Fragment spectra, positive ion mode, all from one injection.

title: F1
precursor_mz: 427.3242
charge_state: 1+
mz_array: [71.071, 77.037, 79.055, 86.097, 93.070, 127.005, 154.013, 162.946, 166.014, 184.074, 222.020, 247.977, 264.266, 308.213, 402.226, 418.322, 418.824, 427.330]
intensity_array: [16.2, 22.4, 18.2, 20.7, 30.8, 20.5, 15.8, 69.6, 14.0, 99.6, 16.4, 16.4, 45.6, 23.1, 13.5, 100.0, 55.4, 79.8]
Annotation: Fragments with one fitting formula: 93.070 C7H9+, 86.097 C5H12N+, 79.055 C6H7+. Formula: undetermined. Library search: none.

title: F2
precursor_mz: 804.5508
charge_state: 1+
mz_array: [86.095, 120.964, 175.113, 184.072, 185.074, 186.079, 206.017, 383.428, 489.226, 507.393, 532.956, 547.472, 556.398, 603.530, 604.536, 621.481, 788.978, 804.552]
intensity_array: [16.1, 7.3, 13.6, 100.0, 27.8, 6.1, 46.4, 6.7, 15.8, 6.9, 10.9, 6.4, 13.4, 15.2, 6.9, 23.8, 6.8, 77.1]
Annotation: Likely the lipid PC 38:7 (C46H78NO8P, [M+H]+).

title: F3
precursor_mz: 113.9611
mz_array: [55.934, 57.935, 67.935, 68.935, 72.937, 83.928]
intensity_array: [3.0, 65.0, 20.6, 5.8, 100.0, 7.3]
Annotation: Likely inorganic or metal-containing ion.

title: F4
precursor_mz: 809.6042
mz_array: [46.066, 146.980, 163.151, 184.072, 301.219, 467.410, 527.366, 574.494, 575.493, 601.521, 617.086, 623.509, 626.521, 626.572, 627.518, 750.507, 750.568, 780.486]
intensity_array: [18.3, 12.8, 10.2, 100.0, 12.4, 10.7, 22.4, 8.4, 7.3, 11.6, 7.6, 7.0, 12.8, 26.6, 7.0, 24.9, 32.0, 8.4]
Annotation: Ion formula probably C42H86N2O10P+.

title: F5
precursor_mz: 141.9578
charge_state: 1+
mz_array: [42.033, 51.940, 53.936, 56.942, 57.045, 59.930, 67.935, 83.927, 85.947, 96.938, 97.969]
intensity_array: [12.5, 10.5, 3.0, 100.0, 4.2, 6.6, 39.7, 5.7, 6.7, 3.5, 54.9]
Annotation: Losses from the precursor: CO2 to 97.969. Formula: undetermined. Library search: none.

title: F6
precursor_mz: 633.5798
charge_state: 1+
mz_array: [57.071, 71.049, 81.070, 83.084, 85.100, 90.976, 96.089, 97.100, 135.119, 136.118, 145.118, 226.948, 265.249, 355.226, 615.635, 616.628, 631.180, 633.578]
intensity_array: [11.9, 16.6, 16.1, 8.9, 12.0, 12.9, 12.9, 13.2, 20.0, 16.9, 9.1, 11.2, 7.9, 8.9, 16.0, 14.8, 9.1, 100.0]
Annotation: Ion formula probably C41H77O4+.

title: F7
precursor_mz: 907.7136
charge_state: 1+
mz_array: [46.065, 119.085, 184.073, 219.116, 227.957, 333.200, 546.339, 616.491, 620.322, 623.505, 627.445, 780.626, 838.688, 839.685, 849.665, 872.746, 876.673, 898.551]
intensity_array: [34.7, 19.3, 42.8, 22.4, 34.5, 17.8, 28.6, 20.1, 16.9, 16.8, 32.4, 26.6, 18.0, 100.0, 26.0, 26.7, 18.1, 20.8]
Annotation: Losses from the precursor: CH5N to 876.673. Fragments with one fitting formula: 119.085 C9H11+, 46.065 C2H8N+. Formula: undetermined. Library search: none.

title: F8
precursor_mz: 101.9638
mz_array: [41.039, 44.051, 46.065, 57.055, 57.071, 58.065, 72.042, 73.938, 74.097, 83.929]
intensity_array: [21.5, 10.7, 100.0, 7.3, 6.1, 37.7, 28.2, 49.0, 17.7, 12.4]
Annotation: Formula: undetermined. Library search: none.

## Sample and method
Species: Homo sapiens
MS platform: 6545 Q-TOF LC/MS
Data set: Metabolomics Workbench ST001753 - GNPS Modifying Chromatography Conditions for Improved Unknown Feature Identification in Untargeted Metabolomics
